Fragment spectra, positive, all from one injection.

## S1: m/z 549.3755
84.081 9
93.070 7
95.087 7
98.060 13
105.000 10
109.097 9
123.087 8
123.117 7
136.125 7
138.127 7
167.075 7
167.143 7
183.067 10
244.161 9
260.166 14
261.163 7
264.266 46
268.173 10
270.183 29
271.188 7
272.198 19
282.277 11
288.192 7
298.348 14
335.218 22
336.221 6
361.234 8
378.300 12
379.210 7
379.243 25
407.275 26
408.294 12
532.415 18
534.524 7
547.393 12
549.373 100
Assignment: By mass alone: 138.127 C9H16N+, 123.117 C9H15+, 98.060 C5H8NO+, 93.070 C7H9+, 84.081 C5H10N+. Possible markers: 84.081 (lysine or pipecolate immonium). Formula: undetermined. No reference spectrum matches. RT 570 s.

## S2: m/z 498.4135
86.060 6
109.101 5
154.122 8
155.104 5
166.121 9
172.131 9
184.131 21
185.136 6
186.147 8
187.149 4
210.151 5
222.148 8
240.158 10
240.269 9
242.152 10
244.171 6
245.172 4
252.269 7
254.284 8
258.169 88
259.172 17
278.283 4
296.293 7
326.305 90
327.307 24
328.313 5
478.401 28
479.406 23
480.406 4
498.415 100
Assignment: By mass alone: 109.101 C8H13+, 86.060 C4H8NO+. Formula: undetermined. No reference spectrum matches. RT 572 s.

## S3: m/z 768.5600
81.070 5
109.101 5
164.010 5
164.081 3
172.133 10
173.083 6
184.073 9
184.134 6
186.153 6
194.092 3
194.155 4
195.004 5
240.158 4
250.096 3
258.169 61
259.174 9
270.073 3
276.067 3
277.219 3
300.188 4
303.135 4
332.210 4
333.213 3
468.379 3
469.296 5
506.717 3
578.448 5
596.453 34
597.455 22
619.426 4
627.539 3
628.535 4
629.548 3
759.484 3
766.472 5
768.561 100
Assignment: By mass alone: 109.101 C8H13+, 81.070 C6H9+. Formula: undetermined. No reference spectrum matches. RT 579 s.

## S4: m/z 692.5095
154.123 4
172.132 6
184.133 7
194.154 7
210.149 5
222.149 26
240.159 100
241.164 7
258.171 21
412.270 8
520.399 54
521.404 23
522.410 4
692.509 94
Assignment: Tentative formulas, best first: C37H74NO8S+ (score 0.18, explains 93%). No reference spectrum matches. RT 586 s.

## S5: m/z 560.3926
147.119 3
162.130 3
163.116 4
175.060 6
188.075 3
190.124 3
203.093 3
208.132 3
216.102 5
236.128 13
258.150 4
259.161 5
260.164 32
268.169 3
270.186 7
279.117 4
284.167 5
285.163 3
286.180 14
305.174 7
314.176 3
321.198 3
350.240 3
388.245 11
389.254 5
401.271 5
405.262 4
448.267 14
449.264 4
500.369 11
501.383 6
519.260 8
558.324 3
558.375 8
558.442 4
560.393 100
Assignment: Ion formula probably C31H55NNaO6+. A better scan would help confirm this. RT 587 s.
Peaks: 560.393 precursor; 501.383 C31H51NO4+•; 500.369 C29H51NNaO4+; 448.267 C23H39NNaO6+; 389.254 C21H36NNaO4+•; 388.245 C21H35NNaO4+; 305.174 C18H25O4+; 286.180 C18H24NO2+; 285.163 C22H21+; 268.169 C18H22NO+; 260.164 C16H22NO2+; 236.128 C13H18NO3+; 216.102 C13H14NO2+; 208.132 C12H18NO2+; 203.093 C12H13NO2+•; 175.060 C7H11O5+

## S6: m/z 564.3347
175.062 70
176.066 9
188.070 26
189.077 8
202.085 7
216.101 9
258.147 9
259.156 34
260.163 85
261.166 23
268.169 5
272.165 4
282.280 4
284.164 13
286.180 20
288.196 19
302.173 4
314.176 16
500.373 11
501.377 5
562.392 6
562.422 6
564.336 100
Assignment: Tentative formulas, best first: C31H50NO6S+ (score 0.27, explains 85%). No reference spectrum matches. RT 588 s.

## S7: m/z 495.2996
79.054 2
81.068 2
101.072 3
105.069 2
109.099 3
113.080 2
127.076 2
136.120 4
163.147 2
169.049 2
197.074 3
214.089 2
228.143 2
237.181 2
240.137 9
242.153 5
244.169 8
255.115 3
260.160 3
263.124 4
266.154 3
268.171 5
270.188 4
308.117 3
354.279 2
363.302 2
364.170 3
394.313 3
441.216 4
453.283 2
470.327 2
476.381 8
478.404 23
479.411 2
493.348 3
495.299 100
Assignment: By mass alone: 163.147 C12H19+, 105.069 C8H9+, 79.054 C6H7+. Formula: undetermined. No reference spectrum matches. RT 590 s.

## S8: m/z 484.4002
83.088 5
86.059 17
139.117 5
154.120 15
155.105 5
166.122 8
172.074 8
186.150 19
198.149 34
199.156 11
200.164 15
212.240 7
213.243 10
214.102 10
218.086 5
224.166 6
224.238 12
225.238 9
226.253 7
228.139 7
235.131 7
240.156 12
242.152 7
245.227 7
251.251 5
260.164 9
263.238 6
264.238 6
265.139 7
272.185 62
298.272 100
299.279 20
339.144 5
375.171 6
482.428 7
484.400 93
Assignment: By mass alone: 86.059 C4H8NO+. Tentative formulas, best first: C28H54NO5+ (score 0.15, explains 65%). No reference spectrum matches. RT 592 s.

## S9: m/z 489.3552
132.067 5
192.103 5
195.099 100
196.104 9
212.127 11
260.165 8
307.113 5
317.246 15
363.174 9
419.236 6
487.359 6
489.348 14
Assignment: Ion formula probably C30H49O5+. The call may need more than this one scan. Much of the strong signal is not assigned to this ion. RT 594 s.

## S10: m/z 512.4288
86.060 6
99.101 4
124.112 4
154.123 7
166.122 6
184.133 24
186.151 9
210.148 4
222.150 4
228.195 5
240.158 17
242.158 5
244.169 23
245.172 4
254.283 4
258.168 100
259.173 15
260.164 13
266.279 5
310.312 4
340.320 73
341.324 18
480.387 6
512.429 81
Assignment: Tentative formulas, best first: C30H58NO5+ (score 0.71, explains 69%). If C30H58NO5+: fragment formulas: 340.320 C21H42NO2+, 260.164 C16H22NO2+, 258.168 C13H24NO4+, 254.283 C17H36N+, 244.169 C16H22NO+, 240.158 C13H22NO3+, 228.195 C13H26NO2+, 210.148 C12H20NO2+, 184.133 C10H18NO2+, 166.122 C10H16NO+, 154.123 C9H16NO+, 124.112 C8H14N+, 86.060 C4H8NO+. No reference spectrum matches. RT 596 s.

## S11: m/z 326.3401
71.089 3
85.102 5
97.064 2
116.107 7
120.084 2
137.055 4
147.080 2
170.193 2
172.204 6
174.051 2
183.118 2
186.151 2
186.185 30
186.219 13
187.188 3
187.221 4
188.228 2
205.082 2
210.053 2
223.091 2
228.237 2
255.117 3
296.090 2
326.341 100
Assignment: Ion formula probably C21H44NO+. RT 600 s.

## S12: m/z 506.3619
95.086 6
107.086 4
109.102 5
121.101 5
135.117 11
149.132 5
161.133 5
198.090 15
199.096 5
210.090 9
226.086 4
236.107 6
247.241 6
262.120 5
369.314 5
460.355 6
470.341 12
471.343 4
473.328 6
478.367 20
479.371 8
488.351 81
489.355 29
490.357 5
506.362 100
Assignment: Mass differences fit H2O to 488.351, CO to 478.367, 2 H2O to 470.341. By mass alone: 161.133 C12H17+, 149.132 C11H17+, 135.117 C10H15+, 121.101 C9H13+, 107.086 C8H11+, 95.086 C7H11+. Tentative formulas, best first: C26H53NO6P+ (score 0.21, explains 77%). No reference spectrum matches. RT 602 s.

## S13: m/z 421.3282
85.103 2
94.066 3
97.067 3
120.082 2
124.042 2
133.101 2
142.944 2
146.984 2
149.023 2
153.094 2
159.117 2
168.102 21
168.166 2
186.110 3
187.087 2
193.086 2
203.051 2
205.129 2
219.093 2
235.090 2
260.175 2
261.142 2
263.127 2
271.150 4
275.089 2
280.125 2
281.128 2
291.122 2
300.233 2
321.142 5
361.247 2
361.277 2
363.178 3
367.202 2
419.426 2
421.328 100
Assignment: By mass alone: 159.117 C12H15+, 133.101 C10H13+. Formula: undetermined. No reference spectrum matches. RT 603 s.

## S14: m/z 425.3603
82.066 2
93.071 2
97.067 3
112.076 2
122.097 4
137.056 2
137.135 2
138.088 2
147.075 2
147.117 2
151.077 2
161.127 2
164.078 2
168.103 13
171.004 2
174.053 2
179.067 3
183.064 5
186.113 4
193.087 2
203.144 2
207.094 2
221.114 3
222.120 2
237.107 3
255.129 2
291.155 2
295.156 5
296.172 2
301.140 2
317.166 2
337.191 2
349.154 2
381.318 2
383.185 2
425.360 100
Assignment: Ion formula probably C26H49O4+. A better scan would help confirm this. RT 608 s.

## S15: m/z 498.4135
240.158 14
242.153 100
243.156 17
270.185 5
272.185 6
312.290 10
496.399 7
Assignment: Tentative formulas, best first: C29H56NO5+ (score 0.70, explains 78%). If C29H56NO5+: fragment formulas: 312.290 C19H38NO2+, 272.185 C14H26NO4+, 270.185 C18H24NO+, 242.153 C16H20NO+, 240.158 C13H22NO3+. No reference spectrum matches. RT 609 s.

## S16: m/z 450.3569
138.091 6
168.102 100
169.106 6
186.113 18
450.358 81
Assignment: Tentative formulas, best first: C27H48NO4+ (score 0.77, explains 59%). The first would be C27H47NO4 as [M+H]+. If C27H48NO4+: fragments: 186.113 C9H16NO3+, 168.102 C9H14NO2+, 138.091 C8H12NO+. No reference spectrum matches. RT 610 s.

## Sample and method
Organism: Pseudomonas aeruginosa
Acquired on: impact
Preparation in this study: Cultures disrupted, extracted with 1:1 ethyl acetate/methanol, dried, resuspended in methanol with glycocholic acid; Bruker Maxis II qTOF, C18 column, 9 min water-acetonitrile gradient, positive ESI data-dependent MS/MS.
Strain: PAO1
Medium: Soothill artificial sputum medium
Setting: static 24-well plate, 37 C
Time: 72 h
Porcine gastric mucin % w/v: 0.5
Dataset: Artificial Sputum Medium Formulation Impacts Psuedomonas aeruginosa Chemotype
Keywords: artificial sputum medium, ASM, Biofilm
Accession: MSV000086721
